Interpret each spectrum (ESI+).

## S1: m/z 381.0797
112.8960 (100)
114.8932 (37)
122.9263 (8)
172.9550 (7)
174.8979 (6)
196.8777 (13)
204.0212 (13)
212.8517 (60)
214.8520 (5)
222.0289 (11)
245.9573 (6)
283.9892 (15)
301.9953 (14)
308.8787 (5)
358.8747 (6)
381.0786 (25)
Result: Reads as inorganic or metal-containing ion. (p = 0.80). Observed at 0.3 min.

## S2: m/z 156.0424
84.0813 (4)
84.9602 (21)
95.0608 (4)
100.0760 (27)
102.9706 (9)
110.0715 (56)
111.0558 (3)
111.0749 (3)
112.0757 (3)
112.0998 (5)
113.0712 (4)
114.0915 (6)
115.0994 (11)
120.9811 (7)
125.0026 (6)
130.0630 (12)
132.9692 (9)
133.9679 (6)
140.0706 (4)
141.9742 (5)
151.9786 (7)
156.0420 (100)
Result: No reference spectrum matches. No formula scored well. Observed at 0.3 min.

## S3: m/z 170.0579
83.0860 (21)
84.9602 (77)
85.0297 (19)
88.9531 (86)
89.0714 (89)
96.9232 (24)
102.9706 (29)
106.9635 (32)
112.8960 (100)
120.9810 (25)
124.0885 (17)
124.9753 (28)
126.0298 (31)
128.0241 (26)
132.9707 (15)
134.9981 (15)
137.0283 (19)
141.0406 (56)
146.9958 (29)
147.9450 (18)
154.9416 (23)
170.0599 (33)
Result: Tentative composition C9H9NNaO+. This ion alone may not settle the call. Much of the strong signal is not assigned to this ion. Observed at 0.3 min.

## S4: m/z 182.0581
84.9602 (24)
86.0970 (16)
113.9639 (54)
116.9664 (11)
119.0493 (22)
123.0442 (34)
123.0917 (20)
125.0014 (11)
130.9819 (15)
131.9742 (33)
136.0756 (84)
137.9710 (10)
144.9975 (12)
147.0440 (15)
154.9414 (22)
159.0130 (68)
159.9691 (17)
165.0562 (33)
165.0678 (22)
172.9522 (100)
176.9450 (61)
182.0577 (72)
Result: Tentative composition C10H9NNaO+. This ion alone may not settle the call. Much of the strong signal is not assigned to this ion. Observed at 0.3 min.

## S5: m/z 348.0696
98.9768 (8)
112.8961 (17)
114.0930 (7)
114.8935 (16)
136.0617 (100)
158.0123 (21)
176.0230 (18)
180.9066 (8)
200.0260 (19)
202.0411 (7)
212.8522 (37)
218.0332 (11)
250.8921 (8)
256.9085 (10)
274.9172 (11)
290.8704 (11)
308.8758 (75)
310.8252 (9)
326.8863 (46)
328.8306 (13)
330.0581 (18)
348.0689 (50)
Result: The ion is C10H15N5O7P+. A better scan would help confirm this. Observed at 0.3 min.

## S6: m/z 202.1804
84.0812 (3) C5H10N+
84.9602 (5)
85.0289 (24) C4H5O2+
100.0760 (3) C5H10NO+
102.0917 (42) C5H12NO+
103.0951 (3)
114.0915 (6) C6H12NO+
116.0708 (5) C5H10NO2+
120.8784 (4)
126.0550 (3)
130.1591 (39) C8H20N+
138.0550 (6)
145.0497 (4)
156.9745 (9)
158.0124 (2)
172.9520 (4)
174.9852 (10)
179.9905 (29)
180.9914 (4)
185.0710 (2)
198.0012 (17)
202.1800 (100) precursor
Result: [M+H]+ of C11H23NO2; a weak lead is 4-Hydroxy-1-(2-hydroxyethyl)-2,2,6,6-tetramethylpiperidine, CC1(C)CC(O)CC(C)(C)N1CCO or something close to it. (p = 0.56). Observed at 0.3 min.
Possible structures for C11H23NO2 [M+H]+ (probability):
  4-Hydroxy-1-(2-hydroxyethyl)-2,2,6,6-tetramethylpiperidine, CC1(C)CC(O)CC(C)(C)N1CCO 27%
  something else 73%

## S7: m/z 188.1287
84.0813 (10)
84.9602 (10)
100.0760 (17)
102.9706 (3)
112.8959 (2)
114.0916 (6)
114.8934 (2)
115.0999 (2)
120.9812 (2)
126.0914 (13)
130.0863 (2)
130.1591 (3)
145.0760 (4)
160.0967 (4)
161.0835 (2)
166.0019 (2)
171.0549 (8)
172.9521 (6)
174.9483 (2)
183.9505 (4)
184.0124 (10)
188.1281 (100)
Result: Tentative composition C9H18NO3+. Observed at 0.3 min.

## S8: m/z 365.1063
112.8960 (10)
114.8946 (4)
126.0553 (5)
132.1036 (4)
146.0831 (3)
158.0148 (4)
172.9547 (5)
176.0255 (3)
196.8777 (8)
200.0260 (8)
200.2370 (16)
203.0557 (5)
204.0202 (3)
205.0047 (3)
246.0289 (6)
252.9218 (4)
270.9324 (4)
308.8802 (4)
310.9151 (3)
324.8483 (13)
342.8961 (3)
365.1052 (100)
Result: Tentative composition C12H22NaO11+. A better scan would help confirm this. Observed at 0.4 min.

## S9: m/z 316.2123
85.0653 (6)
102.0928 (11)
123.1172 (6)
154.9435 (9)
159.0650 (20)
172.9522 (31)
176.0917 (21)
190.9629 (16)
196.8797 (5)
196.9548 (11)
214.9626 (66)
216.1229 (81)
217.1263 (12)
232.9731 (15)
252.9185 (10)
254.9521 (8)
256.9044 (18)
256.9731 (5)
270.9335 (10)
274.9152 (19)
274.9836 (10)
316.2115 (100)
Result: Tentative composition C16H30NO5+. Observed at 0.4 min.

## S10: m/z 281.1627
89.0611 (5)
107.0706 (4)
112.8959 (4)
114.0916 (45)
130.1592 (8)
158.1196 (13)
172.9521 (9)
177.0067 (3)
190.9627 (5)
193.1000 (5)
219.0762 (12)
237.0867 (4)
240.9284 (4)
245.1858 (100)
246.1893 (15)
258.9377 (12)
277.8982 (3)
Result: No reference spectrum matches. No formula scored well. Mass differences fit HCl to 245.1858. Small ions: 158.1196 C8H16NO2+, 130.1592 C8H20N+. Observed at 0.4 min.

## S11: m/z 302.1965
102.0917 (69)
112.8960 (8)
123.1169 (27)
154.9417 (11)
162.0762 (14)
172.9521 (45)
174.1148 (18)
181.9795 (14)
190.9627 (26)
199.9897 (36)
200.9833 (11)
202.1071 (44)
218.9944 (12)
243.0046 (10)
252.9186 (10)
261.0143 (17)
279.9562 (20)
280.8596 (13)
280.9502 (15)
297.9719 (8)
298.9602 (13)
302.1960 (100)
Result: Tentative composition C15H28NO5+. Observed at 0.4 min.

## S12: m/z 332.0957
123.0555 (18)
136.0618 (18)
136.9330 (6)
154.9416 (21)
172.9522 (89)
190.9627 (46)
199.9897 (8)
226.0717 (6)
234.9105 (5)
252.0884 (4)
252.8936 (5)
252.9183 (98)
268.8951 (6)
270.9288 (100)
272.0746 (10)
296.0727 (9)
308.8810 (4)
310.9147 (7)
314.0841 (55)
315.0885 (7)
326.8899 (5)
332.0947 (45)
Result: The ion is C11H19NNaO9+. Much of the strong signal is not assigned to this ion. Observed at 0.4 min.

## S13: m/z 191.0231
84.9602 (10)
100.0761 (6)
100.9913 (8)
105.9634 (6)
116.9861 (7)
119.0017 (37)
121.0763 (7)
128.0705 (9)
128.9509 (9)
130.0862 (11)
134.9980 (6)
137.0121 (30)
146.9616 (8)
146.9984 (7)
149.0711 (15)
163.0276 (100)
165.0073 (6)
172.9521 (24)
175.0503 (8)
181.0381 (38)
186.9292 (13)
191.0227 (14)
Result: Probably not a sample metabolite as such: calcium adduct ion, CaC5H11O5+. (p = 0.81). Observed at 0.4 min.

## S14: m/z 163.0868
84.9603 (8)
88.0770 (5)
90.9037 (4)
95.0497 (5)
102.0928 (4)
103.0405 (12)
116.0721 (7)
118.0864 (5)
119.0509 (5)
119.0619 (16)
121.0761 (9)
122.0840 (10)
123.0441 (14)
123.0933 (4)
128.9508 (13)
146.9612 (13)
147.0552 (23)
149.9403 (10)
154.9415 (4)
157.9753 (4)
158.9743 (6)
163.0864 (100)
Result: Tentative composition C9H11N2O+. Observed at 0.4 min.

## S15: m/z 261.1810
100.0761 (4) C5H10NO+
112.0760 (3)
114.0916 (56) C6H12NO+
132.1019 (100) C6H14NO2+
155.0700 (4)
158.1175 (24) C8H16NO2+
261.1807 (48) precursor
Result: Tentative composition C12H25N2O4+. (p = 0.85). Observed at 0.4 min.

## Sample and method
Organism: Homo sapiens
Acquired on: Q Exactive
Study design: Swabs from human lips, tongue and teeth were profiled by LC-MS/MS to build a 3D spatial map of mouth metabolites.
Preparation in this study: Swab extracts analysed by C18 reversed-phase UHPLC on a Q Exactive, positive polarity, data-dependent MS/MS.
Method: C18 RP-UHPLC, Q Exactive, positive mode
Material: mouth swab
Project: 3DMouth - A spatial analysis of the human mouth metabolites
Keywords: Human, Swab, Mouth, Teeth
